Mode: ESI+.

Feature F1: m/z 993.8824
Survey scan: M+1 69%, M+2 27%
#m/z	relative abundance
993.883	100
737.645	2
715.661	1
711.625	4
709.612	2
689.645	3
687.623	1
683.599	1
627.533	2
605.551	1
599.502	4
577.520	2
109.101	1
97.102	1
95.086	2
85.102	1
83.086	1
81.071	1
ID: Best ion formula, uncertain: C63H118NaO6+. Retention time: 1048 s. Energy setting: 25.
Assigned peaks: 81.071 = C6H9+; 83.086 = C6H11+; 85.102 = C6H13+; 95.086 = C7H11+; 97.102 = C7H13+; 109.101 = C8H13+; 599.502 = C37H68NaO4+; 605.551 = C37H74NaO4+; 627.533 = C39H72NaO4+; 689.645 = C43H86NaO4+; 709.612 = C45H82NaO4+; 715.661 = C45H88NaO4+; 737.645 = C47H86NaO4+; 993.883 = precursor

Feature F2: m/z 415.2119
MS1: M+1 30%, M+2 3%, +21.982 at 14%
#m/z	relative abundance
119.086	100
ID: Best ion formula, uncertain: C24H31O6+. Retention time: 1058 s. Energy setting: 25.
Assigned peaks: 119.086 = C9H11+
Structure candidates for C24H30O6 [M+H]+, most likely first: Dimethyldibenzylidene sorbitol, Cc1ccc(C2OC3COC(c4ccc(C)c(C)c4)OC3C(C(O)CO)O2)cc1C 0.12; CCc1ccc(C2OC3COC(c4ccc(CC)cc4)OC3C(C(O)CO)O2)cc1 0.06; none of these 0.82

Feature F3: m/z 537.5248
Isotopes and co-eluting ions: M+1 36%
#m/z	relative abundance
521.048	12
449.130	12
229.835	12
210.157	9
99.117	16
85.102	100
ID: Best ion formula, uncertain: C35H69O3+. A better scan would help confirm this. Retention time: 1057 s. Energy setting: 25.
Assigned peaks: 85.102 = C6H13+; 99.117 = C7H15+

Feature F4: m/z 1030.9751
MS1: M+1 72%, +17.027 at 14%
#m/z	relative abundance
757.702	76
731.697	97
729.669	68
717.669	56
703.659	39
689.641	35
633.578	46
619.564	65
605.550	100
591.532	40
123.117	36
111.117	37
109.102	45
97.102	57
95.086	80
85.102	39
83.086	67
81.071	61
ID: Best ion formula, uncertain: C66H128NO6+. Retention time: 1063 s. Energy setting: 25.
Assigned peaks: 81.071 = C6H9+; 83.086 = C6H11+; 85.102 = C6H13+; 95.086 = C7H11+; 97.102 = C7H13+; 109.102 = C8H13+; 111.117 = C8H15+; 123.117 = C9H15+; 717.669 = C46H87NO4+•; 729.669 = C47H87NO4+•; 731.697 = C48H91O4+

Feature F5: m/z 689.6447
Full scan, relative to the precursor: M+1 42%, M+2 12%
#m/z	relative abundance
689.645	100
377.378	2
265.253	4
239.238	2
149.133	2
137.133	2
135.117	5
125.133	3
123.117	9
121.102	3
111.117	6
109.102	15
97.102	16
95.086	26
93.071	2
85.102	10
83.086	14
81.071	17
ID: Best ion formula, uncertain: C45H85O4+. Retention time: 1050 s. Energy setting: 25.
Assigned peaks: 81.071 = C6H9+; 83.086 = C6H11+; 85.102 = C6H13+; 93.071 = C7H9+; 95.086 = C7H11+; 97.102 = C7H13+; 109.102 = C8H13+; 111.117 = C8H15+; 121.102 = C9H13+; 123.117 = C9H15+; 125.133 = C9H17+; 135.117 = C10H15+; 137.133 = C10H17+; 149.133 = C11H17+; 239.238 = C16H31O+; 265.253 = C18H33O+; 689.645 = precursor

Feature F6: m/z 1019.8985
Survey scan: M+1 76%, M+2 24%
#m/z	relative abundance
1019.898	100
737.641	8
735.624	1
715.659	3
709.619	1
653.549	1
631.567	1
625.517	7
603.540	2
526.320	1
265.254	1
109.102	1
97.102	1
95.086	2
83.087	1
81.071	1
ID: Ion formula C65H120NaO6+; adduct and structure open. Retention time: 1049 s. Energy setting: 25.
Assigned peaks: 81.071 = C6H9+; 83.087 = C6H11+; 95.086 = C7H11+; 97.102 = C7H13+; 109.102 = C8H13+; 265.254 = C18H33O+; 603.540 = C39H71O4+; 631.567 = C39H76NaO4+; 653.549 = C41H74NaO4+; 709.619 = C47H81O4+; 715.659 = C45H88NaO4+; 1019.898 = precursor

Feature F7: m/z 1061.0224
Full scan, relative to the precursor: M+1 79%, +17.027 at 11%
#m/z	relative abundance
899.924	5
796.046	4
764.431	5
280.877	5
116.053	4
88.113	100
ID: Best ion formula, uncertain: C68H134NO6+. Retention time: 1061 s. Energy setting: 25.

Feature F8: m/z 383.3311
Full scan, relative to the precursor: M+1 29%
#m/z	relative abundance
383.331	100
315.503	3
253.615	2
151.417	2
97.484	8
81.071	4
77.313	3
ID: Ion formula C27H43O+; adduct and structure open. A better scan would help confirm this. Retention time: 1053 s. Energy setting: 25.

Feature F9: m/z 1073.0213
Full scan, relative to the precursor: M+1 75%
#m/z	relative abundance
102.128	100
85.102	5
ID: Best ion formula, uncertain: C69H134NO6+. Retention time: 1050 s. Energy setting: 25.
Assigned peaks: 85.102 = C6H13+

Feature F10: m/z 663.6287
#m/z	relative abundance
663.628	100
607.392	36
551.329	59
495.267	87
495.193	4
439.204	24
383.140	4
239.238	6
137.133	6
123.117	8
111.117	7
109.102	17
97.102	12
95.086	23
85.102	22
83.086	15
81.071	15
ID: Small ions: 137.133 C10H17+, 123.117 C9H15+, 111.117 C8H15+, 109.102 C8H13+, 97.102 C7H13+, 95.086 C7H11+, 85.102 C6H13+, 83.086 C6H11+, 81.071 C6H9+. No confident formula. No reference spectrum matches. The spectrum may be mixed. Retention time: 1051 s. Energy setting: 25.

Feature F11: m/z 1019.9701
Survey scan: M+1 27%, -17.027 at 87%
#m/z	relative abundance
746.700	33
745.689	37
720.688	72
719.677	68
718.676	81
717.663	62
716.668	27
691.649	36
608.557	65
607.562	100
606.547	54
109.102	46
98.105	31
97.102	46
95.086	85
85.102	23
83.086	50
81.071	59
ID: Ion formula C64H127N2O6+; adduct and structure open. Another ion of the same compound would help confirm this. Retention time: 1058 s. Energy setting: 25.
Assigned peaks: 81.071 = C6H9+; 83.086 = C6H11+; 85.102 = C6H13+; 95.086 = C7H11+; 97.102 = C7H13+; 109.102 = C8H13+; 606.547 = C38H72NO4+; 718.676 = C46H88NO4+; 720.688 = C46H90NO4+

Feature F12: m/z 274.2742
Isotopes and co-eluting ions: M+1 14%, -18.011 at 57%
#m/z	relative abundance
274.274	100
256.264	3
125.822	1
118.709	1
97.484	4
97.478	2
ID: Best ion formula, uncertain: C16H36NO2+. A better scan would help confirm this. Retention time: 1062 s. Energy setting: 25.

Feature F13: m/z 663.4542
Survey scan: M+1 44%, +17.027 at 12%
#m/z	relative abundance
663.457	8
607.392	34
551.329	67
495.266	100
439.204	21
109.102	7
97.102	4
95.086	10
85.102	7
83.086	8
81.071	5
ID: [M+H]+ of C42H63O4P, probably Tris(2,4-di-tert-butylphenyl)phosphate, CC(C)(C)c1ccc(OP(=O)(Oc2ccc(C(C)(C)C)cc2C(C)(C)C)Oc2ccc(C(C)(C)C)cc2C(C)(C)C)c(C(C)(C)C)c1. Retention time: 1053 s. Energy setting: 25.

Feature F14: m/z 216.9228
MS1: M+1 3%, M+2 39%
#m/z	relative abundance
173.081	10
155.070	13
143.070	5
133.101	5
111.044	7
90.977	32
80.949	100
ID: Reads as salt cluster ion (C2H2O4ClNa4+). Retention time: 1057 s. Energy setting: 25.

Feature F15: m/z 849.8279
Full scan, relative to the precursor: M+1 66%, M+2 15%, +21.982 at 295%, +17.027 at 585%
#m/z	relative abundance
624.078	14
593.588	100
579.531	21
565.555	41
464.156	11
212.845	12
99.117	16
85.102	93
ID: Best ion formula, uncertain: C55H109O5+. Retention time: 1049 s. Energy setting: 25.
Assigned peaks: 85.102 = C6H13+; 99.117 = C7H15+; 593.588 = C39H77O3+

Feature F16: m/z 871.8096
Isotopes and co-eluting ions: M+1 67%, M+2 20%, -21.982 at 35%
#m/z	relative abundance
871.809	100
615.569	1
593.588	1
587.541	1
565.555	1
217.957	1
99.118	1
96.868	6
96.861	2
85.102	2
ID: Best ion formula, uncertain: C55H108NaO5+. Retention time: 1046 s. Energy setting: 25.

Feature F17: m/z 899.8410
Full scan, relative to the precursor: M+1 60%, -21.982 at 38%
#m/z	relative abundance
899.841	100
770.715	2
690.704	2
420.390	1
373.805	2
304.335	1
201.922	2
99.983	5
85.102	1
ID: Ion formula C57H112NaO5+; adduct and structure open. Another ion of the same compound would help confirm this. Retention time: 1058 s. Energy setting: 25.

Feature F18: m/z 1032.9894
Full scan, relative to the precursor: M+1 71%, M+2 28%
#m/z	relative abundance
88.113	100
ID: Best ion formula, uncertain: C66H130NO6+. Retention time: 1050 s. Energy setting: 25.

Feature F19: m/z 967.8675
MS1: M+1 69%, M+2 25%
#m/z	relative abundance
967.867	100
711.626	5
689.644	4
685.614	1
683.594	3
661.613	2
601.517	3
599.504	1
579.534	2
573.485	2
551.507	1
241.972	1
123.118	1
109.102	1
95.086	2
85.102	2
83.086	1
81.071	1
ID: Ion formula C61H116NaO6+; adduct and structure open. Retention time: 1048 s. Energy setting: 25.
Assigned peaks: 81.071 = C6H9+; 83.086 = C6H11+; 85.102 = C6H13+; 95.086 = C7H11+; 109.102 = C8H13+; 123.118 = C9H15+; 551.507 = C35H67O4+; 579.534 = C35H72NaO4+; 599.504 = C37H68NaO4+; 661.613 = C41H82NaO4+; 689.644 = C43H86NaO4+; 967.867 = precursor

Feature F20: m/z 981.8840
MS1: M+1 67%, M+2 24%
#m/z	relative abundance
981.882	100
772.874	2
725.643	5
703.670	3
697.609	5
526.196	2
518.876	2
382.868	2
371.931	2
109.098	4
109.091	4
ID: Ion formula C62H118NaO6+; adduct and structure open. Another ion of the same compound would help confirm this. Retention time: 1055 s. Energy setting: 25.

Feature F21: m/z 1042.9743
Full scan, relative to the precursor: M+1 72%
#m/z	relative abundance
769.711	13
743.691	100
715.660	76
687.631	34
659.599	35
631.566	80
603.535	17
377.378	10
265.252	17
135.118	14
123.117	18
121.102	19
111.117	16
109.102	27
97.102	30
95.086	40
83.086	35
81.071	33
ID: Ion formula C67H128NO6+; adduct and structure open. Likely class: Glycerolipids. Retention time: 1057 s. Energy setting: 25.
Assigned peaks: 81.071 = C6H9+; 83.086 = C6H11+; 95.086 = C7H11+; 97.102 = C7H13+; 109.102 = C8H13+; 111.117 = C8H15+; 121.102 = C9H13+; 123.117 = C9H15+; 135.118 = C10H15+; 659.599 = C43H79O4+; 687.631 = C45H83O4+; 769.711 = C51H93O4+

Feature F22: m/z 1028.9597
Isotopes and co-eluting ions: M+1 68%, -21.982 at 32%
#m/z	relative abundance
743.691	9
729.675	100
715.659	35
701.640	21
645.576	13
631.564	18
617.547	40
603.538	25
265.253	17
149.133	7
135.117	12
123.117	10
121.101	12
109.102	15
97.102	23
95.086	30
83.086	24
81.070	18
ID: Best ion formula, uncertain: C66H126NO6+. Retention time: 1053 s. Energy setting: 25.

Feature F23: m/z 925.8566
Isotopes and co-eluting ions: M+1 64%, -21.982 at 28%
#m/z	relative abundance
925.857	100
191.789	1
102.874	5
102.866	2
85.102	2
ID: Ion formula C59H114NaO5+; adduct and structure open. Another ion of the same compound would help confirm this. Retention time: 1056 s. Energy setting: 25.

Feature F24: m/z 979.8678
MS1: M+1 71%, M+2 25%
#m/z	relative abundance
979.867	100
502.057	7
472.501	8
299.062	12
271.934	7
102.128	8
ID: Ion formula C62H116NaO6+; adduct and structure open. Another ion of the same compound would help confirm this. Retention time: 1046 s. Energy setting: 25.

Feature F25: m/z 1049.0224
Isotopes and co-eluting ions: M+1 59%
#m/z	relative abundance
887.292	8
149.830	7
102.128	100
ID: Best ion formula, uncertain: C67H134NO6+. A better scan would help confirm this. Retention time: 1063 s. Energy setting: 25.

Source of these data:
Organism or sample type: Homo sapiens
Acquired on: Thermo Q Exactive Orbitrap
This injection: method: positive ion mode; extract: methanol-chloroform lipid extraction; genotype: STBD1 knockdown (shSTBD1); medium: DMEM with 10% fetal bovine serum; strain: RCC4; material: renal cancer cells
Project: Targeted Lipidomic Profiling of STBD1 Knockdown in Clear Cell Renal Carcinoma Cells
